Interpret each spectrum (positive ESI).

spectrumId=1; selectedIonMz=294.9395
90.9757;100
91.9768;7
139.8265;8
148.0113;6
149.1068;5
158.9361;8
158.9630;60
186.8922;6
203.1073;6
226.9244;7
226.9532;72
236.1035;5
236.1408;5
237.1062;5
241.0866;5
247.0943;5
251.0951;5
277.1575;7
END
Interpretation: Likely inorganic or metal-containing ion. RT 561 s.

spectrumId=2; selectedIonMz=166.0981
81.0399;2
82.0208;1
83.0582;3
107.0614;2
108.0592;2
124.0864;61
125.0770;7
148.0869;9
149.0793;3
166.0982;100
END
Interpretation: Best ion formula, uncertain: C8H12N3O+. This scan alone may not settle the call. RT 562 s.
Annotated peaks: 166.0982 C8H12N3O+ (precursor); 148.0869 C8H10N3+; 124.0864 C6H10N3+

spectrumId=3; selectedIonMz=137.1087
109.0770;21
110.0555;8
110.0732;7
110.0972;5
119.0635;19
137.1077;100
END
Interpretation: Best ion formula, uncertain: C8H13N2+. This scan alone may not settle the call. RT 565 s.

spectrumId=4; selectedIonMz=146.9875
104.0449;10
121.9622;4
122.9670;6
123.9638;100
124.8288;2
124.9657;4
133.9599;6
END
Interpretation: Likely inorganic or metal-containing ion. RT 569 s.

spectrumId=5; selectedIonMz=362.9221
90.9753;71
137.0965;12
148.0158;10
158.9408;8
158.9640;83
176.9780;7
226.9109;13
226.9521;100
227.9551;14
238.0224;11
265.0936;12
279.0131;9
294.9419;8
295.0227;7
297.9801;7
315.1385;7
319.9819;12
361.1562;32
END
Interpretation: Likely inorganic or metal-containing ion. RT 569 s.

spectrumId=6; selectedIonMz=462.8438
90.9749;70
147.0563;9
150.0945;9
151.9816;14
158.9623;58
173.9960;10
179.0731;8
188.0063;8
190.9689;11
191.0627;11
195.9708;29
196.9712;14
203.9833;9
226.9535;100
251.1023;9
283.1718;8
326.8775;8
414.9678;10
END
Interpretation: Likely inorganic or metal-containing ion. This scan alone may not settle the call. RT 573 s.

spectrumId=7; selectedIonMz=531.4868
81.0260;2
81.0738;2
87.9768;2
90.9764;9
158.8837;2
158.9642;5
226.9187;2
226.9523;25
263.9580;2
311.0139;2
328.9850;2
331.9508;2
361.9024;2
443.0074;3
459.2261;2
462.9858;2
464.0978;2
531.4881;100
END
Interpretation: The ion is C32H64N2NaO2+. Another ion of the same compound would help confirm this. RT 577 s.

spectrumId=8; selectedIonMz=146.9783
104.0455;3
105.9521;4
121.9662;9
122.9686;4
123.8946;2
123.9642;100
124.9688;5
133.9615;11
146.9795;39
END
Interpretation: Likely inorganic or metal-containing ion. RT 579 s.

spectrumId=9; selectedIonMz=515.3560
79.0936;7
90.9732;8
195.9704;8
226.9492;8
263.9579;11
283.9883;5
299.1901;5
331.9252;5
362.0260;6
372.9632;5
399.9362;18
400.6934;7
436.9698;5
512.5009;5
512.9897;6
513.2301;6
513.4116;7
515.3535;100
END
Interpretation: No annotation. RT 579 s.

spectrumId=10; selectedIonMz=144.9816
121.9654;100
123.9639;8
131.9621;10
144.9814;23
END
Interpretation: Likely inorganic or metal-containing ion. RT 581 s.

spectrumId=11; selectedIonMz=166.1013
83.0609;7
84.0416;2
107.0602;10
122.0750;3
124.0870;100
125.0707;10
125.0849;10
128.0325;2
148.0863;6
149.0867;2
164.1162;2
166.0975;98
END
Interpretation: Unknown. RT 582 s.

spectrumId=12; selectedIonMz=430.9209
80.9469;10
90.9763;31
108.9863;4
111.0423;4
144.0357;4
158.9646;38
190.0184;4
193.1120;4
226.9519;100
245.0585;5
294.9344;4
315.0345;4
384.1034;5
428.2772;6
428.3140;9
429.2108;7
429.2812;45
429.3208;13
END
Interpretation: Likely inorganic or metal-containing ion. RT 583 s.

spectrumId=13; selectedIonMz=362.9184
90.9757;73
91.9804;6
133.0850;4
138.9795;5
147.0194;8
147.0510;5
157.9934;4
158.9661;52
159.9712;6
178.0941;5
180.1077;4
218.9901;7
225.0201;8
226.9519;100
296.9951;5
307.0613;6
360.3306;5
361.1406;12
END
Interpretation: Likely inorganic or metal-containing ion. RT 583 s.

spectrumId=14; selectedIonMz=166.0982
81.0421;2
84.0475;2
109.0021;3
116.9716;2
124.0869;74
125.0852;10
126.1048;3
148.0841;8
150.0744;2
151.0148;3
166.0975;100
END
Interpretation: Ion C8H12N3O+, likely [M+H]+ of C8H11N3O; structure open. This scan alone may not settle the call. RT 586 s.
Annotated peaks: 166.0975 C8H12N3O+ (precursor); 124.0869 C6H10N3+

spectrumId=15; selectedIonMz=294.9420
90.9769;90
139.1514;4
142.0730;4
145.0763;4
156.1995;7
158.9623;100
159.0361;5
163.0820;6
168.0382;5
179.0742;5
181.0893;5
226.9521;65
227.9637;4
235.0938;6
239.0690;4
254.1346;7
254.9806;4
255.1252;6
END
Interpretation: Probably not a sample metabolite as such: salt cluster ion, C4O4F6Na3+. RT 588 s.

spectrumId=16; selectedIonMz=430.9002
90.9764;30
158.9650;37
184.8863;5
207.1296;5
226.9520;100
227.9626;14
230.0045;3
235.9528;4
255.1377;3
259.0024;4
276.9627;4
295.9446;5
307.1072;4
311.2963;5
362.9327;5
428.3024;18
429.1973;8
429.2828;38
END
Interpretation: Likely inorganic or metal-containing ion. RT 588 s.

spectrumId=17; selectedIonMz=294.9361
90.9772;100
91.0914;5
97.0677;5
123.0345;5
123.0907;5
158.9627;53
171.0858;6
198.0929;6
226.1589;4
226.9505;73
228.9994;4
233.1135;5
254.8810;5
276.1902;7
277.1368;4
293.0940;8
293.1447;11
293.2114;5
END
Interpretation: Likely inorganic or metal-containing ion. RT 589 s.

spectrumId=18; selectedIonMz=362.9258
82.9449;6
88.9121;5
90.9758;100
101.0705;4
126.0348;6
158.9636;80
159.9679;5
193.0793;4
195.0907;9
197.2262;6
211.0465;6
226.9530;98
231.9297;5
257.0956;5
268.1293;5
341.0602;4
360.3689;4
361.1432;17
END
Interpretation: Likely inorganic or metal-containing ion. RT 592 s.

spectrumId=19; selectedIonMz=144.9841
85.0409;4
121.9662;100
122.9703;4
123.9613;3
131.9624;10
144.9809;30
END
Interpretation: Best ion formula, uncertain: C5H2N2NaS+. This scan alone may not settle the call. Some main peaks are unassigned, so the spectrum may be mixed. RT 595 s.

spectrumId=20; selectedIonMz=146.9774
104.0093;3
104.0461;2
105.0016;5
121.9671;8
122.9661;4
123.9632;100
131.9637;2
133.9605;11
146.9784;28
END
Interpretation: Likely inorganic or metal-containing ion. RT 608 s.

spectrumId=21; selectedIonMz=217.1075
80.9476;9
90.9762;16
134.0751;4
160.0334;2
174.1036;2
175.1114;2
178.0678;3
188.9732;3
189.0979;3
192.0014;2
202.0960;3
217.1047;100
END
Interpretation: Likely inorganic or metal-containing ion. This scan alone may not settle the call. RT 612 s.

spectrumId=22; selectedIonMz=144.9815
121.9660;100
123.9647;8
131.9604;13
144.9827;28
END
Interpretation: Likely inorganic or metal-containing ion. RT 613 s.

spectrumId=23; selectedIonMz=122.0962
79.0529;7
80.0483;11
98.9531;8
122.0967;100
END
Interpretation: Best ion formula, uncertain: C8H12N+. This scan alone may not settle the call. RT 615 s.

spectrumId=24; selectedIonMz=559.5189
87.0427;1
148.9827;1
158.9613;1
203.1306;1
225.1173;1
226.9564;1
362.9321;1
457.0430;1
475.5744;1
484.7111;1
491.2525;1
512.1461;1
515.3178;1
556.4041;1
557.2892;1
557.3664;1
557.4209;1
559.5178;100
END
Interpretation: Best ion formula, uncertain: C34H68N2NaO2+. Another ion of the same compound would help confirm this. RT 621 s.

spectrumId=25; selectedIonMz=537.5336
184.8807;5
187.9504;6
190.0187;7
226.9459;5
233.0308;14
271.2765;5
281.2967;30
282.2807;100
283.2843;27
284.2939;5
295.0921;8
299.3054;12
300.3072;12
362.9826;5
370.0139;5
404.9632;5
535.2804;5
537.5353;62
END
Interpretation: Best ion formula, uncertain: C34H69N2O2+. RT 621 s.
Annotated peaks: 537.5353 C34H69N2O2+ (precursor); 299.3054 C18H39N2O+; 284.2939 C18H38NO+; 282.2807 C18H36NO+; 281.2967 C18H37N2+; 271.2765 C16H35N2O+
Chance of each structure for C34H68N2O2 [M+H]+: N-[2-(hexadecanoylamino)ethyl]hexadecanamide, CCCCCCCCCCCCCCCC(=O)NCCNC(=O)CCCCCCCCCCCCCCC: 29%; none of these: 71%

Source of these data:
Instrument: impact
Method: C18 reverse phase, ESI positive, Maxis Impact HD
Run type: blank
Data set: Malawi Legume Study
